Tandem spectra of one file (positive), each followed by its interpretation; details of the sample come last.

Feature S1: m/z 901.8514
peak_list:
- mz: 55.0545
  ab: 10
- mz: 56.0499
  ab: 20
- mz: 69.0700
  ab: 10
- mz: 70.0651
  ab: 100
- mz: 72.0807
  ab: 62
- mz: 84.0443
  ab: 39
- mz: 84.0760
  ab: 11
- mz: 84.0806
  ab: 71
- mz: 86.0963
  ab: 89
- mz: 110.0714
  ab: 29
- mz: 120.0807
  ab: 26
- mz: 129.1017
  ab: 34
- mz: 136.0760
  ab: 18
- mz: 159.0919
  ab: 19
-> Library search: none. No formula scored well. Low-mass fragments fit 159.0919 C10H11N2+, 110.0714 C5H8N3+, 86.0963 C5H12N+, 84.0806 C5H10N+, 84.0443 C4H6NO+, 72.0807 C4H10N+, 70.0651 C4H8N+, 69.0700 C5H9+, 56.0499 C3H6N+, 55.0545 C4H7+. Often a marker: 159.0919 (tryptophan immonium), 110.0714 (histidine immonium), 86.0963 (leucine or isoleucine immonium); isomers are possible. Elutes at 5.7 min.

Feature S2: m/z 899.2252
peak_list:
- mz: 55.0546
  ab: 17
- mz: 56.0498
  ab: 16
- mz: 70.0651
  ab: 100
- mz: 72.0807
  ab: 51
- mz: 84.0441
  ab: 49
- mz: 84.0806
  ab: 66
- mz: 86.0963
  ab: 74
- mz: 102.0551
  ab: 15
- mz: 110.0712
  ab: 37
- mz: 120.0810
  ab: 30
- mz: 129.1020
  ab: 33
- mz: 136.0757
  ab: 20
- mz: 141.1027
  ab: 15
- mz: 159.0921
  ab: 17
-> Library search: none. No formula scored well. Low-mass fragments fit 159.0921 C10H11N2+, 141.1027 C7H13N2O+, 110.0712 C5H8N3+, 102.0551 C4H8NO2+, 86.0963 C5H12N+, 84.0806 C5H10N+, 84.0441 C4H6NO+, 72.0807 C4H10N+, 70.0651 C4H8N+, 56.0498 C3H6N+, 55.0546 C4H7+. Often a marker: 159.0921 (tryptophan immonium), 110.0712 (histidine immonium), 86.0963 (leucine or isoleucine immonium); isomers are possible. Elutes at 5.7 min.

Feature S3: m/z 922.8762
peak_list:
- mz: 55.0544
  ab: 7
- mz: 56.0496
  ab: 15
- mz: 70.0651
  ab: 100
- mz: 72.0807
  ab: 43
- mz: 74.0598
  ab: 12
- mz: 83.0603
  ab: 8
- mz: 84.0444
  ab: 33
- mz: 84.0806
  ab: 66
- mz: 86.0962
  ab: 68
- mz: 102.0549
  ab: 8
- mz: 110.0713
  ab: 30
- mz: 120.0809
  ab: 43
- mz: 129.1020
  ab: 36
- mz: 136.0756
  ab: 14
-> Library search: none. No formula scored well. Low-mass fragments fit 110.0713 C5H8N3+, 102.0549 C4H8NO2+, 86.0962 C5H12N+, 84.0806 C5H10N+, 84.0444 C4H6NO+, 83.0603 C4H7N2+, 74.0598 C3H8NO+, 72.0807 C4H10N+, 70.0651 C4H8N+, 56.0496 C3H6N+, 55.0544 C4H7+. Often a marker: 110.0713 (histidine immonium), 86.0962 (leucine or isoleucine immonium), 84.0806 (lysine or pipecolate immonium); isomers are possible. Elutes at 5.7 min.

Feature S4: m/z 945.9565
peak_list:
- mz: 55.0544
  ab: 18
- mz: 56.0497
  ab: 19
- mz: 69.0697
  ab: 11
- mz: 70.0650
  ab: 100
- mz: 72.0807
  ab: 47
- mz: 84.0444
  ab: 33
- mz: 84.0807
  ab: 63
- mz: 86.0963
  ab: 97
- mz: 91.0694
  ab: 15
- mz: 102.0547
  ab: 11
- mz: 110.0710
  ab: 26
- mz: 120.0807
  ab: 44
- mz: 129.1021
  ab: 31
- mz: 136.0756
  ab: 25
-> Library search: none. No formula scored well. Low-mass fragments fit 110.0710 C5H8N3+, 102.0547 C4H8NO2+, 86.0963 C5H12N+, 84.0807 C5H10N+, 84.0444 C4H6NO+, 72.0807 C4H10N+, 70.0650 C4H8N+, 69.0697 C5H9+, 56.0497 C3H6N+, 55.0544 C4H7+. Often a marker: 110.0710 (histidine immonium), 86.0963 (leucine or isoleucine immonium), 84.0807 (lysine or pipecolate immonium); isomers are possible. Elutes at 5.7 min.

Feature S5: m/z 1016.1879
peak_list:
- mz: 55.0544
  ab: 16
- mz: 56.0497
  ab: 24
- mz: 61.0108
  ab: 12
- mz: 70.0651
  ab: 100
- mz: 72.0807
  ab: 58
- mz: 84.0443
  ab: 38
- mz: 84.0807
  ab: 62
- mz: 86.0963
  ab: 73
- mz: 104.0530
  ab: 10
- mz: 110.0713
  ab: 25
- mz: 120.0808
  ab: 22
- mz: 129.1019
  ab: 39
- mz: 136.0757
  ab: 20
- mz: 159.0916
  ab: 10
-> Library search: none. No formula scored well. Low-mass fragments fit 159.0916 C10H11N2+, 110.0713 C5H8N3+, 86.0963 C5H12N+, 84.0807 C5H10N+, 84.0443 C4H6NO+, 72.0807 C4H10N+, 70.0651 C4H8N+, 56.0497 C3H6N+, 55.0544 C4H7+. Often a marker: 110.0713 (histidine immonium), 86.0963 (leucine or isoleucine immonium), 84.0807 (lysine or pipecolate immonium); isomers are possible. Elutes at 5.7 min.

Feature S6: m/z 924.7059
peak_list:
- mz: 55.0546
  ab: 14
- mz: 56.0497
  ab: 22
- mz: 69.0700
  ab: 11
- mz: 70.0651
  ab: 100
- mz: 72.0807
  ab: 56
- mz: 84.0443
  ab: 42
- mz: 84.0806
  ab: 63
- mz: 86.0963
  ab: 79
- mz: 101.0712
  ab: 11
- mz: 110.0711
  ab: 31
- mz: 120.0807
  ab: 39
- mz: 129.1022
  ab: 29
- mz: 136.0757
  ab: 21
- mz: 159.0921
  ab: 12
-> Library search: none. No formula scored well. Low-mass fragments fit 110.0711 C5H8N3+, 101.0712 C4H9N2O+, 86.0963 C5H12N+, 84.0806 C5H10N+, 84.0443 C4H6NO+, 72.0807 C4H10N+, 70.0651 C4H8N+, 69.0700 C5H9+, 56.0497 C3H6N+, 55.0546 C4H7+. Often a marker: 110.0711 (histidine immonium), 86.0963 (leucine or isoleucine immonium), 84.0806 (lysine or pipecolate immonium); isomers are possible. Elutes at 5.7 min.

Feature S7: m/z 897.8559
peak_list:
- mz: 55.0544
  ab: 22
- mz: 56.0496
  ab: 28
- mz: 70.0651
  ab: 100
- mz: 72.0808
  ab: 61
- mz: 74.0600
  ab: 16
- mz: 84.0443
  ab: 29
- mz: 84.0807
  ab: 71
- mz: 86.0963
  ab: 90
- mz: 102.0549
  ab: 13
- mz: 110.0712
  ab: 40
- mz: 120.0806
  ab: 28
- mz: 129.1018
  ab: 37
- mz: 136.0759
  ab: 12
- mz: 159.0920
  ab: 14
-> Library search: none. No formula scored well. Low-mass fragments fit 159.0920 C10H11N2+, 110.0712 C5H8N3+, 102.0549 C4H8NO2+, 86.0963 C5H12N+, 84.0807 C5H10N+, 84.0443 C4H6NO+, 74.0600 C3H8NO+, 72.0808 C4H10N+, 70.0651 C4H8N+, 56.0496 C3H6N+, 55.0544 C4H7+. Often a marker: 110.0712 (histidine immonium), 86.0963 (leucine or isoleucine immonium), 84.0807 (lysine or pipecolate immonium); isomers are possible. Elutes at 5.7 min.

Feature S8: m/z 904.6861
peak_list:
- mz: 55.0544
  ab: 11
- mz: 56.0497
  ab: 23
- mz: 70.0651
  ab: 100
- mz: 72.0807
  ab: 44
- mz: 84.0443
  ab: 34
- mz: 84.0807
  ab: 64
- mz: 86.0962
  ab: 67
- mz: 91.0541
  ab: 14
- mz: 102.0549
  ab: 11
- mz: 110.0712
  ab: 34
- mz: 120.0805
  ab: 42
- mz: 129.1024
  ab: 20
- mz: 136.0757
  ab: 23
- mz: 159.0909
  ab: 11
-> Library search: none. No formula scored well. Low-mass fragments fit 159.0909 C10H11N2+, 110.0712 C5H8N3+, 102.0549 C4H8NO2+, 91.0541 C7H7+, 86.0962 C5H12N+, 84.0807 C5H10N+, 84.0443 C4H6NO+, 72.0807 C4H10N+, 70.0651 C4H8N+, 56.0497 C3H6N+, 55.0544 C4H7+. Often a marker: 110.0712 (histidine immonium), 86.0962 (leucine or isoleucine immonium), 84.0807 (lysine or pipecolate immonium); isomers are possible. Elutes at 5.7 min.

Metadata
Organism: Mus musculus
MS platform: Q Exactive
Material: feces
Extract: 70% methanol
Genotype: Baat knockout
Data set: BAAT knockout mouse metabolome
MassIVE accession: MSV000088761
